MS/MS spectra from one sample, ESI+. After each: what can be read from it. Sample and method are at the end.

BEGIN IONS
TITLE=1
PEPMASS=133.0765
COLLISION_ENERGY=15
101.125 2
104.049 1 C7H6N+ (CH3N lost)
106.061 2
106.066 11 C7H8N+ (HCN lost)
107.068 1
117.044 2 C7H5N2+ (CH4 lost)
117.073 1
118.053 31 C7H6N2+•
118.112 1
119.058 2
131.062 18
133.076 100 C8H9N2+ precursor
END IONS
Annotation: Ion C8H9N2+, likely [M+H]+ of C8H8N2; structure open. A better scan would help confirm this. Eluted at 89 s.
Candidates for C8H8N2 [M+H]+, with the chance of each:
- 5-Methylbenzimidazole, Cc1ccc2nc[nH]c2c1 (0.31)
- 5-Methyl-5H-cyclopenta[b]pyrazine, CC1C=Cc2nccnc21 (0.19)
- 5-methyl-4H-benzimidazole, CC1=CC=C2N=CN=C2C1 (0.06)
- something else (0.44)

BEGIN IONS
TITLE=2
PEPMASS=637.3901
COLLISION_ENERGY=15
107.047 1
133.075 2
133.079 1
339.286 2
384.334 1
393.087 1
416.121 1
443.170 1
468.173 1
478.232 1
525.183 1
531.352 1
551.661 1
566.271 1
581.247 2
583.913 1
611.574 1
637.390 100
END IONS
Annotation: Tentative composition C30H62KO11+. Another ion of the same compound would help confirm this. Eluted at 90 s.

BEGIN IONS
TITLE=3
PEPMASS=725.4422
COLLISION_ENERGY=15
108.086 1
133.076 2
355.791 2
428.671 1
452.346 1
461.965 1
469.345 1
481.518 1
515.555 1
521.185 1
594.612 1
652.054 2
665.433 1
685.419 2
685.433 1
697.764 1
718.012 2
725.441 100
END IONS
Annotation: The ion is C34H70KO13+. Another ion of the same compound would help confirm this. Eluted at 90 s.

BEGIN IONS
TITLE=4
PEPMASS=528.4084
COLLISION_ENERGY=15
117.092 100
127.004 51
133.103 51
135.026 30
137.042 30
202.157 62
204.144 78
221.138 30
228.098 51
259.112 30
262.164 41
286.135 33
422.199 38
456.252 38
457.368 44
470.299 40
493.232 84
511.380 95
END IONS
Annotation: Tentative composition C26H58NO9+. A better scan would help confirm this. Eluted at 94 s.

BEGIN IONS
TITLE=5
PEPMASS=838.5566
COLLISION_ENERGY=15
125.001 6 C2H6O4P+
184.073 100 C5H15NO4P+
185.077 5
804.550 4
820.546 4 C46H79NO9P+ (H2O lost)
821.547 3
838.556 4 C46H81NO10P+ precursor
END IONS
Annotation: Ion C46H81NO10P+, likely [M+H]+ of C46H80NO10P; structure open. Likely class: Glycerophospholipids. Eluted at 106 s.

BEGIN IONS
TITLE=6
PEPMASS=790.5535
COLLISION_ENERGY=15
125.000 14 C2H6O4P+
184.073 100 C5H15NO4P+
185.075 4
649.522 6
650.527 5 C39H73NO4P+
651.530 5
756.548 9
END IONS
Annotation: Ion C42H81NO10P+, likely [M+H]+ of C42H80NO10P; structure open. Likely class: Glycerophospholipids. Eluted at 127 s.

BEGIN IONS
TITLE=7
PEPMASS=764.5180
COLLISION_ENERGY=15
117.068 5
184.072 27 C5H15NO4P+
184.079 7
185.074 8
200.201 6 C12H26NO+
282.273 5
450.111 6
591.318 5
592.204 6
592.219 8
621.482 6
623.500 100
624.500 65
624.519 10
625.516 21
626.517 11
651.586 9
764.520 7 C43H75NO8P+ precursor
END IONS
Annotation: Tentative composition C43H75NO8P+. Likely class: Glycerophospholipids. Eluted at 143 s.

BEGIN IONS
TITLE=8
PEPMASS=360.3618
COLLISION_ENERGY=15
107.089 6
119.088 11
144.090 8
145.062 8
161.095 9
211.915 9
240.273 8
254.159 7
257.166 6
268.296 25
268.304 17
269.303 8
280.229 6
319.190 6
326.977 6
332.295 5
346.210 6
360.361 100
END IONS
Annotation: Tentative composition C25H46N+. A better scan would help confirm this. Eluted at 144 s.

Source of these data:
MS platform: Waters SYNAPT G2-S
